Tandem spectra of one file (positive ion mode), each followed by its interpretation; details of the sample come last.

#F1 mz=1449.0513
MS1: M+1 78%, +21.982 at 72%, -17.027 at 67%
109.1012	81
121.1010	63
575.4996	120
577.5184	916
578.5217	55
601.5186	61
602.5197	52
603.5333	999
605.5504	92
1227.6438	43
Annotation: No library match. No confident formula. Fragments with one fitting formula: 121.1010 C9H13+, 109.1012 C8H13+. Retention time: 960 s. Energy setting: 40.

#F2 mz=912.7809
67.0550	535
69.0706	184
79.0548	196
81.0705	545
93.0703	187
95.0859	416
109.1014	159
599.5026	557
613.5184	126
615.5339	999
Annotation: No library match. No confident formula. Fragments with one fitting formula: 109.1014 C8H13+, 95.0859 C7H11+, 93.0703 C7H9+, 81.0705 C6H9+, 79.0548 C6H7+, 69.0706 C5H9+, 67.0550 C5H7+. The spectrum may be mixed. Retention time: 961 s. Energy setting: 40.

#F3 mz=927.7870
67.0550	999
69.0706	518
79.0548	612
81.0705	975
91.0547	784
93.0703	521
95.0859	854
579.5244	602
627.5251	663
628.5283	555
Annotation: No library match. No confident formula. Fragments with one fitting formula: 95.0859 C7H11+, 93.0703 C7H9+, 91.0547 C7H7+, 81.0705 C6H9+, 79.0548 C6H7+, 69.0706 C5H9+, 67.0550 C5H7+. The spectrum may be mixed. Retention time: 961 s. Energy setting: 40.

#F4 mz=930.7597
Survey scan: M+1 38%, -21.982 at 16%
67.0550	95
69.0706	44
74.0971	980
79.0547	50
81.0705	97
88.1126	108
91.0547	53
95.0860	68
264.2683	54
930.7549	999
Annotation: Composition C59H102NaO6+; not identified further. What was isolated is the M+1 isotope of that ion. Retention time: 964 s. Energy setting: 40.

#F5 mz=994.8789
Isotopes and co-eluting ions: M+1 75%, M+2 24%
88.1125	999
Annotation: Best ion formula, uncertain: C64H116NO6+. Estimated probability 0.74. Retention time: 965 s. Energy setting: 40.

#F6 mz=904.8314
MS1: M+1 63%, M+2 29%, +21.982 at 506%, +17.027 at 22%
67.0550	310	C5H7+
69.0706	168	C5H9+
74.0971	999
81.0704	308	C6H9+
95.0859	211	C7H11+
603.5247	355	C38H69NO4+•
604.5286	530	C38H70NO4+
605.5340	419
606.5436	219	C38H72NO4+
607.5453	144
Annotation: Best ion formula, uncertain: C57H110NO6+. Estimated probability 0.77. Retention time: 966 s. Energy setting: 40.

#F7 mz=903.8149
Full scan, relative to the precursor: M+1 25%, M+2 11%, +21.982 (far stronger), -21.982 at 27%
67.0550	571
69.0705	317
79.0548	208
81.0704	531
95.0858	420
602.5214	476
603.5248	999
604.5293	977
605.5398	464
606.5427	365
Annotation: Composition C57H108NO6+; not identified further. What was isolated is the M+1 isotope of that ion. Estimated probability 0.97. Retention time: 966 s. Energy setting: 40.

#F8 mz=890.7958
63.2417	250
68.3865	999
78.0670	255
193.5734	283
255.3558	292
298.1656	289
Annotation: Best ion formula, uncertain: C56H106NO6+. What was isolated is the M+2 isotope of that ion. The spectrum may be mixed. Retention time: 967 s. Energy setting: 40.

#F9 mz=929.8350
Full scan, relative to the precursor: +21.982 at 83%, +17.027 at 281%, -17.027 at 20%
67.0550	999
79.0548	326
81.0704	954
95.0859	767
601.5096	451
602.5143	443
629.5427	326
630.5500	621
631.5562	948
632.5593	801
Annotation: Best ion formula, uncertain: C59H110NO6+. What was isolated is the M+1 isotope of that ion. Estimated probability 0.75. Retention time: 967 s. Energy setting: 40.

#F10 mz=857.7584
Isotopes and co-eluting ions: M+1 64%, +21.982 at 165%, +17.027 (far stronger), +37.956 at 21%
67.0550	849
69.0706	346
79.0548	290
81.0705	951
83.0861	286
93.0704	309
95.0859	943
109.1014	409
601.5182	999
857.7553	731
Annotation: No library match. No confident formula. Fragments with one fitting formula: 109.1014 C8H13+, 95.0859 C7H11+, 93.0704 C7H9+, 83.0861 C6H11+, 81.0705 C6H9+, 79.0548 C6H7+, 69.0706 C5H9+, 67.0550 C5H7+. Retention time: 968 s. Energy setting: 40.

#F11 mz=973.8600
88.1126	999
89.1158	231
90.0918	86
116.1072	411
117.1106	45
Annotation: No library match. No confident formula. Fragments with one fitting formula: 90.0918 C4H12NO+, 88.1126 C5H14N+. The spectrum may be mixed. Retention time: 968 s. Energy setting: 40.

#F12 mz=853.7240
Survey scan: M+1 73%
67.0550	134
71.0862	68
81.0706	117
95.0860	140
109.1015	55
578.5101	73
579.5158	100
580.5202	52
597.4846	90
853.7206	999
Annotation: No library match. No confident formula. Fragments with one fitting formula: 109.1015 C8H13+, 95.0860 C7H11+, 81.0706 C6H9+, 71.0862 C5H11+, 67.0550 C5H7+. Retention time: 968 s. Energy setting: 40.

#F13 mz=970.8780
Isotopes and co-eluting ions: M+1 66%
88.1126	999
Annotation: Composition C62H116NO6+; not identified further. Class: Glycerolipids. Estimated probability 0.90. Retention time: 969 s. Energy setting: 40.

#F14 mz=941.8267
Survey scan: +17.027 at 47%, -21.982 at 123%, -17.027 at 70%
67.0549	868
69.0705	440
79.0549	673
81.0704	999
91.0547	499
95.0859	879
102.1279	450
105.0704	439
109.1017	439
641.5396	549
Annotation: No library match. No confident formula. Fragments with one fitting formula: 109.1017 C8H13+, 105.0704 C8H9+, 102.1279 C6H16N+, 95.0859 C7H11+, 91.0547 C7H7+, 81.0704 C6H9+, 79.0549 C6H7+, 69.0705 C5H9+, 67.0549 C5H7+. Retention time: 969 s. Energy setting: 40.

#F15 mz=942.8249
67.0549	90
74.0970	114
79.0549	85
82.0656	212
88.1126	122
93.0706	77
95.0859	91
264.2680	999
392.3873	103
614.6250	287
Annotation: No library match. No confident formula. Fragments with one fitting formula: 95.0859 C7H11+, 93.0706 C7H9+, 88.1126 C5H14N+, 82.0656 C5H8N+, 79.0549 C6H7+, 74.0970 C4H12N+, 67.0549 C5H7+. The spectrum may be mixed. Retention time: 969 s. Energy setting: 40.

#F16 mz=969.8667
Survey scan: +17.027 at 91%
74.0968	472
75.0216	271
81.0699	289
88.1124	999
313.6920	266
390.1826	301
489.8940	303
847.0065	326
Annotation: Best ion formula, uncertain: C62H114NO6+. What was isolated is the M+1 isotope of that ion. Estimated probability 0.80. Retention time: 970 s. Energy setting: 40.

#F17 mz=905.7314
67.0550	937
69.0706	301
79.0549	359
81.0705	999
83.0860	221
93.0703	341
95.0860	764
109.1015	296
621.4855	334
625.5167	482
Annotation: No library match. No confident formula. Fragments with one fitting formula: 109.1015 C8H13+, 95.0860 C7H11+, 93.0703 C7H9+, 83.0860 C6H11+, 81.0705 C6H9+, 79.0549 C6H7+, 69.0706 C5H9+, 67.0550 C5H7+. The spectrum may be mixed. Retention time: 970 s. Energy setting: 40.

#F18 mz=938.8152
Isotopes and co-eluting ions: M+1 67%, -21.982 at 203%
67.0550	743	C5H7+
79.0549	433	C6H7+
81.0705	687	C6H9+
91.0547	665	C7H7+
93.0704	406	C7H9+
95.0859	612	C7H11+
105.0702	389	C8H9+
591.5346	388	C38H71O4+
617.5497	999	C40H73O4+
639.5336	287	C42H71O4+
Annotation: C60H108NO6+; most likely C60H104O6 as [M+NH4]+. No structure assigned. Class: Glycerolipids. Estimated probability 0.89. Retention time: 971 s. Energy setting: 40.

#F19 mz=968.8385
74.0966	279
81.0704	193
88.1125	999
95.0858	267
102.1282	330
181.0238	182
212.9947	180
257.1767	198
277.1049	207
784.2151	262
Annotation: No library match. No confident formula. Fragments with one fitting formula: 102.1282 C6H16N+, 95.0858 C7H11+, 88.1125 C5H14N+, 81.0704 C6H9+, 74.0966 C4H12N+. The spectrum may be mixed. Retention time: 972 s. Energy setting: 40.

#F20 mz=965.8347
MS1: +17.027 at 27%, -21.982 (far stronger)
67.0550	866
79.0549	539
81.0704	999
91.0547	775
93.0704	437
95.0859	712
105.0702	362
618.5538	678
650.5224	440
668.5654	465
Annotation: Composition C62H110NO6+; not identified further. Class: Glycerolipids. What was isolated is the M+1 isotope of that ion. Estimated probability 0.97. Retention time: 972 s. Energy setting: 40.

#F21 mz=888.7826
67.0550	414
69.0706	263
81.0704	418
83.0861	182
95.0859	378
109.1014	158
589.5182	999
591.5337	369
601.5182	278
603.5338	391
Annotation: Best ion formula, uncertain: C56H104NO6+. What was isolated is the M+2 isotope of that ion. Estimated probability 0.53. The spectrum may be mixed. Retention time: 973 s. Energy setting: 40.

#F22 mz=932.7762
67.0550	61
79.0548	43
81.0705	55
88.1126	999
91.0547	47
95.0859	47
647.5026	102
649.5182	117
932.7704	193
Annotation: Best ion formula, uncertain: C59H104NaO6+. What was isolated is the M+1 isotope of that ion. The spectrum may be mixed. Retention time: 974 s. Energy setting: 40.

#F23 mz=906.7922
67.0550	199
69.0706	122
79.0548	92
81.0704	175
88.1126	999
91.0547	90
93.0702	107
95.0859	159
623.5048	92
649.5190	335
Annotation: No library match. No confident formula. Fragments with one fitting formula: 95.0859 C7H11+, 93.0702 C7H9+, 91.0547 C7H7+, 88.1126 C5H14N+, 81.0704 C6H9+, 79.0548 C6H7+, 69.0706 C5H9+, 67.0550 C5H7+. The spectrum may be mixed. Retention time: 976 s. Energy setting: 40.

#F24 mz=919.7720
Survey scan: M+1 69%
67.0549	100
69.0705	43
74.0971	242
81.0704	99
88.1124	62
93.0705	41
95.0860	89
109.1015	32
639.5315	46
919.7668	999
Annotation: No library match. No confident formula. Fragments with one fitting formula: 109.1015 C8H13+, 95.0860 C7H11+, 93.0705 C7H9+, 88.1124 C5H14N+, 81.0704 C6H9+, 74.0971 C4H12N+, 69.0705 C5H9+, 67.0549 C5H7+. Retention time: 976 s. Energy setting: 40.

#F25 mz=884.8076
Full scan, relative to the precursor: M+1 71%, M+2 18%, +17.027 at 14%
67.0550	312	C5H7+
69.0706	423	C5H9+
71.0863	303	C5H11+
81.0705	289	C6H9+
83.0860	301	C6H11+
85.1017	203	C6H13+
95.0860	206	C7H11+
97.1016	271	C7H13+
538.5270	210
587.5389	999	C39H71O3+
Annotation: C57H106NO5+; most likely C57H102O5 as [M+NH4]+. No structure assigned. Class: Glycerolipids. This scan alone may not settle the call. Estimated probability 0.91. Retention time: 978 s. Energy setting: 40.

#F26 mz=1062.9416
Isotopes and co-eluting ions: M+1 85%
85.1017	192	C6H13+
102.1281	999
Annotation: Best ion formula, uncertain: C69H124NO6+. Estimated probability 0.79. Retention time: 978 s. Energy setting: 40.

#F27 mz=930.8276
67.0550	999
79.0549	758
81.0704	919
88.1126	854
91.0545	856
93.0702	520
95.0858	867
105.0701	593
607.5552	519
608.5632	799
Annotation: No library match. No confident formula. Fragments with one fitting formula: 105.0701 C8H9+, 95.0858 C7H11+, 93.0702 C7H9+, 91.0545 C7H7+, 88.1126 C5H14N+, 81.0704 C6H9+, 79.0549 C6H7+, 67.0550 C5H7+. The spectrum may be mixed. Retention time: 978 s. Energy setting: 40.

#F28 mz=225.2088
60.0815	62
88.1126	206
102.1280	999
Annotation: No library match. No confident formula. Fragments with one fitting formula: 102.1280 C6H16N+, 88.1126 C5H14N+, 60.0815 C3H10N+. Retention time: 978 s. Energy setting: 40.

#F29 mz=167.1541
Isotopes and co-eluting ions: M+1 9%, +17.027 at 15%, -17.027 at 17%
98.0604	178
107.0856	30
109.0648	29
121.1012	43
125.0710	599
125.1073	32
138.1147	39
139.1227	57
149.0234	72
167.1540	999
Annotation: Best ion formula, uncertain: C10H19N2+. Retention time: 981 s. Energy setting: 40.

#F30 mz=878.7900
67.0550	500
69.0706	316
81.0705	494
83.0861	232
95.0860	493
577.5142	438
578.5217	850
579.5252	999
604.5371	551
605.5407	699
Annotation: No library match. No confident formula. Fragments with one fitting formula: 95.0860 C7H11+, 83.0861 C6H11+, 81.0705 C6H9+, 69.0706 C5H9+, 67.0550 C5H7+. The spectrum may be mixed. Retention time: 983 s. Energy setting: 40.

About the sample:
Source: Mus musculus
MS platform: Thermo Q Exactive Plus Orbitrap
This injection: treatment: transverse aortic constriction; method: positive ion mode, reversed phase C18; genotype: Fgf21 floxed control (wild type); material: heart; time: 2 weeks post-surgery; chromatography: Reversed phase; ACQUITY UPLC CSH C18 (100 x 2.1mm,1.7um)
Project: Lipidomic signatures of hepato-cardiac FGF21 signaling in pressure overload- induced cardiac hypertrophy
